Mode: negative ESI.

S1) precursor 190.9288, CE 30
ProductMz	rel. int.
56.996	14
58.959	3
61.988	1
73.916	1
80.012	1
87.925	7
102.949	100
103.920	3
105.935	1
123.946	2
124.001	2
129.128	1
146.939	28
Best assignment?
Reads as inorganic or metal-containing ion. RT = 808 s

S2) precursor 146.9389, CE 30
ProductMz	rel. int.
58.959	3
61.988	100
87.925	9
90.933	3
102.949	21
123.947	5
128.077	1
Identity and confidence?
Reads as inorganic or metal-containing ion. The spectrum may be mixed. RT = 742 s

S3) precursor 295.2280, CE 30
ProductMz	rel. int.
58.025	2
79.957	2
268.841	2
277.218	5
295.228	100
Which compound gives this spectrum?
Ion C18H31O3-, likely [M-H]- of C18H32O3; structure open. RT = 790 s

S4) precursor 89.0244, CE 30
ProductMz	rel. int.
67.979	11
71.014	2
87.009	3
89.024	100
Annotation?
Ion C3H5O3-, likely [M-H]- of C3H6O3; structure open. RT = 789 s

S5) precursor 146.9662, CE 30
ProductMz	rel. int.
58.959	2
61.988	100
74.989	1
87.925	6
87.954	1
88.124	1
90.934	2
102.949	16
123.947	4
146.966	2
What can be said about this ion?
Reads as inorganic or metal-containing ion. A better scan would help confirm this. RT = 742 s

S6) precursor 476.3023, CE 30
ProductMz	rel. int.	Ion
61.988	49
78.959	5
84.009	100	C3H2NO2-
96.960	17
433.334	6
Which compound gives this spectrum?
Ion formula probably C27H42NO6-. Another ion of the same compound would help confirm this. RT = 756 s

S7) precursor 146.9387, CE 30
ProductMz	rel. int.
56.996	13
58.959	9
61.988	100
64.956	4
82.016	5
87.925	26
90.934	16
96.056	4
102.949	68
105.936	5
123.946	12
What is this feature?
Reads as inorganic or metal-containing ion. RT = 792 s

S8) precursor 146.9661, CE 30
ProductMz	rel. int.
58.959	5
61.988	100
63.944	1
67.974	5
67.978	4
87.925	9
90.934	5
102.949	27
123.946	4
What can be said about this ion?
Reads as inorganic or metal-containing ion. A better scan would help confirm this. RT = 758 s

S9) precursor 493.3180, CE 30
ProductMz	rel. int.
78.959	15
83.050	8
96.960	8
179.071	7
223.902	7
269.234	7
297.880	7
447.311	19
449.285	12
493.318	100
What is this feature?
Ion formula probably C28H45O7-. RT = 753 s

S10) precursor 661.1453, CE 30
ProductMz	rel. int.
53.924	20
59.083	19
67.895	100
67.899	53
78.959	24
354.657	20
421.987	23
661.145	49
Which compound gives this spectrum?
Reads as inorganic or metal-containing ion. RT = 815 s

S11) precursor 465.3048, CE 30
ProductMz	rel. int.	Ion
67.973	4
73.030	12	C3H5O2-
96.960	59	HO4S-
373.275	1
391.286	1
407.278	2
421.299	1
435.312	4
447.314	1
465.307	100	C27H45O4S- precursor
Annotation?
[M-H]- of C27H46O4S; probably cholesterol sulfate, CC(C)CCCC(C)C1CCC2C3CC=C4CC(OS(=O)(=O)O)CCC4(C)C3CCC12C or a near isomer. Likely class: Steroids and steroid derivatives. RT = 739 s.
Structure candidates for C27H46O4S [M-H]-, most likely first: cholesterol sulfate, CC(C)CCCC(C)C1CCC2C3CC=C4CC(OS(=O)(=O)O)CCC4(C)C3CCC12C: 0.42; CC(CCC(C)(C)C)C1CCC2C3CC=C4CC(OS(=O)(=O)O)CCC4(C)C3CCC12C: 0.04; CC(C)CCCC(C)C1CC2C3CC=C4CC(OS(=O)(=O)O)CCC4(C)C3CCC2(C)C1: 0.03; CC(C)CCCC(C)C1CCC2C3CC=C4CCCC(OS(=O)(=O)O)C4(C)C3CCC12C: 0.03; none of these: 0.48

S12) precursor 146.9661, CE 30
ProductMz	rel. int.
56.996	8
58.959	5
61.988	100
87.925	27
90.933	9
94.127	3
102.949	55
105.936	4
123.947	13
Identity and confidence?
Reads as inorganic or metal-containing ion. The spectrum may be mixed. RT = 774 s

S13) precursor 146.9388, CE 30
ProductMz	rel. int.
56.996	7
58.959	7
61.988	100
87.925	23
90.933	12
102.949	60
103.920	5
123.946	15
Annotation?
Reads as inorganic or metal-containing ion. RT = 775 s

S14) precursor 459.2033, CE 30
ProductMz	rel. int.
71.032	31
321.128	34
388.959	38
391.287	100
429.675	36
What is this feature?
Ion formula probably C25H31O8-. Much of the strong signal is not assigned to this ion. RT = 749 s

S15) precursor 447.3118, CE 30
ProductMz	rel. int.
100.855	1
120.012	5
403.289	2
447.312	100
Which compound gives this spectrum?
Ion formula probably C27H43O5-. A better scan would help confirm this. RT = 769 s

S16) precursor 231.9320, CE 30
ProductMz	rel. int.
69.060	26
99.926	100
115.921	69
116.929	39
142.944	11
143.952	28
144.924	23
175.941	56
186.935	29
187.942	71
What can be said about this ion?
Reads as inorganic or metal-containing ion. RT = 813 s

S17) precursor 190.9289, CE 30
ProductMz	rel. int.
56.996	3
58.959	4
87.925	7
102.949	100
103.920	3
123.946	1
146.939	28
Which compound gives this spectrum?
Reads as inorganic or metal-containing ion. RT = 764 s

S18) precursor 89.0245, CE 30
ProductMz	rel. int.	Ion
68.054	1
71.014	4	C3H3O2-
87.009	2
89.024	100	C3H5O3- precursor
Annotation?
Ion C3H5O3-, likely [M-H]- of C3H6O3; structure open. RT = 753 s.
Structure candidates for C3H6O3 [M-H]-, most likely first: prop-2-ene-1,1,2-triol, C=C(O)C(O)O: 0.19; 1,1-dihydroxypropan-2-one, CC(=O)C(O)O: 0.11; Dihydroxyacetone, O=C(CO)CO: 0.09; Lactic acid, CC(O)C(=O)O: 0.09; Glyceraldehyde, O=CC(O)CO: 0.07; none of these: 0.45

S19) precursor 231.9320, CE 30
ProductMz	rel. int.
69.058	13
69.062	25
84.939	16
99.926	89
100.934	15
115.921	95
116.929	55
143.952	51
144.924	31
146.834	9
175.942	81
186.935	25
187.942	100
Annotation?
Reads as inorganic or metal-containing ion. RT = 797 s

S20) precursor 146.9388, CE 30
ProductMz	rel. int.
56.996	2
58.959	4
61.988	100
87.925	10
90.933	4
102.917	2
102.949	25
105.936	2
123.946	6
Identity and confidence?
Reads as inorganic or metal-containing ion. A better scan would help confirm this. The spectrum may be mixed. RT = 759 s

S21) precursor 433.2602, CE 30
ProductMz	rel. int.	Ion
58.979	2
67.919	12
78.959	5
135.175	1
152.997	3
185.951	2
219.210	2
263.167	2
357.666	2
369.244	6	C24H33O3-
387.202	2
387.254	100	C24H35O4-
388.260	10
405.264	9	C24H37O5-
What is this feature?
The ion is C25H37O6-. Likely class: Steroids and steroid derivatives. A better scan would help confirm this. RT = 751 s

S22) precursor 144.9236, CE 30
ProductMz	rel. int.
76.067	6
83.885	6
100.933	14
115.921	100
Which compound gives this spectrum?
Reads as inorganic or metal-containing ion. RT = 820 s

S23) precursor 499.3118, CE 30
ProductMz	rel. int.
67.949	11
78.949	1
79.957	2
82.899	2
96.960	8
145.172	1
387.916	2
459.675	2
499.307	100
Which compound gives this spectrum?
The ion is C27H47O6S-. A better scan would help confirm this. RT = 742 s

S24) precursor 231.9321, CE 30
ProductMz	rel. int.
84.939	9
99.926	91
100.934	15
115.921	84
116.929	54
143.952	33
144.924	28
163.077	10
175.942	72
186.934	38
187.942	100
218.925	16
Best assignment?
Reads as inorganic or metal-containing ion. RT = 766 s

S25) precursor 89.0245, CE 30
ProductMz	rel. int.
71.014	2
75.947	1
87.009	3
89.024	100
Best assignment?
Ion C3H5O3-, likely [M-H]- of C3H6O3; structure open. RT = 770 s

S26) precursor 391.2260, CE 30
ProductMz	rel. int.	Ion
152.996	16	C3H6O5P-
255.233	100	C16H31O2-
256.237	6
391.225	29	C19H36O6P- precursor
What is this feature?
Ion C19H36O6P-, likely [M-H]- of C19H37O6P; structure open. Likely class: Glycerophospholipids. RT = 806 s.
Structure candidates for C19H37O6P [M-H]-, most likely first: CPA(16:0/0:0), CCCCCCCCCCCCCCCC(=O)OCC1COP(=O)(O)O1: 0.48; none of these: 0.52

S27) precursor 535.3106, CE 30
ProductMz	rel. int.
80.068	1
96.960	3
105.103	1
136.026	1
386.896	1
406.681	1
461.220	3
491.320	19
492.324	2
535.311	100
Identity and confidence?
Losses from the precursor: CO2 to 491.320. No formula scored well. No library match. RT = 784 s

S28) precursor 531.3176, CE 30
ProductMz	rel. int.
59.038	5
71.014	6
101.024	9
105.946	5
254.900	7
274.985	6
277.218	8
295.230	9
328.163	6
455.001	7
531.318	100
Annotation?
Ion formula probably C27H47O10-. RT = 737 s

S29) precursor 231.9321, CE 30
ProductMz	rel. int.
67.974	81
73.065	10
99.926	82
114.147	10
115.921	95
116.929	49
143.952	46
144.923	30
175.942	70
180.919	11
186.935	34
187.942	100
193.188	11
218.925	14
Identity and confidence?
Reads as inorganic or metal-containing ion. RT = 750 s

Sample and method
Instrument: Thermo Scientific Q Exactive Plus
Repository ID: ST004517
